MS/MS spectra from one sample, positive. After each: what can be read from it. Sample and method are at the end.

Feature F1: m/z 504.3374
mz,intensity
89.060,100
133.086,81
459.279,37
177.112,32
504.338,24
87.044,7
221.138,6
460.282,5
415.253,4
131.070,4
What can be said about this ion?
Tentatively CCOCCOCCOCCOCCOCCOCCOCCOCCOCCOCCO (C22H46O11, [M+NH4]+). Class: Organooxygen compounds. RT = 3.0 min.
Annotated peaks: 87.044 C4H7O2+; 89.060 C4H9O2+; 133.086 C6H13O3+; 177.112 C8H17O4+; 221.138 C10H21O5+; 415.253 C18H39O10+ (C4H11NO lost); 459.279 C20H43O11+ (C2H7N lost); 504.338 C22H50NO11+ precursor
Ranked candidates for C22H46O11 [M+NH4]+: CCOCCOCCOCCOCCOCCOCCOCCOCCOCCOCCO 64%; OCCOCCOCCOCCOCCCCOCCOCCOCCOCCOCCO 3%; not listed 33%

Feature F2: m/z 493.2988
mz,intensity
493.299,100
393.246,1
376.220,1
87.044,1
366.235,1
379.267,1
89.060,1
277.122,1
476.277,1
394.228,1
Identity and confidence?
Likely formula C23H42N4O6 ([M+Na]+, ion C23H42N4NaO6+). Another ion of the same compound would help confirm this. RT = 3.0 min.
Annotated peaks: 87.044 C4H7O2+; 366.235 C17H33N3NaO4+; 376.220 C18H31N3NaO4+; 379.267 C18H36N4NaO3+; 393.246 C18H34N4NaO4+; 493.299 C23H42N4NaO6+ precursor

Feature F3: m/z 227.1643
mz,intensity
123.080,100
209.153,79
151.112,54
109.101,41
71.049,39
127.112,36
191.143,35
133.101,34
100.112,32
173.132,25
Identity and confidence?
Likely formula C13H22O3 ([M+H]+, ion C13H23O3+). RT = 2.9 min.
Annotated peaks: 71.049 C4H7O+; 109.101 C8H13+; 123.080 C8H11O+; 127.112 C8H15O+; 133.101 C10H13+ (C3H10O3 lost); 151.112 C10H15O+ (C3H8O2 lost); 173.132 C13H17+ (3 H2O lost); 191.143 C13H19O+ (2 H2O lost); 209.153 C13H21O2+ (H2O lost)
Ranked candidates for C13H22O3 [M+H]+: 6,6-dimethyl-2,5,10-undecanetrione, CC(=O)CCCC(C)(C)C(=O)CCC(C)=O 16%; not listed 84%

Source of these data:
Source given for the study: built environment
Instrument: Q Exactive
Study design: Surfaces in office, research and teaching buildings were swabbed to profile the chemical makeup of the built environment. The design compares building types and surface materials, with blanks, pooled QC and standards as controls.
Sample metadata: setting: research building; surface location: floor_lab; extract: 50% ethanol; method: C18 positive ESI Q Exactive Plus; material: cloth surface swab
Title: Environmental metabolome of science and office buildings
Tags: built environment
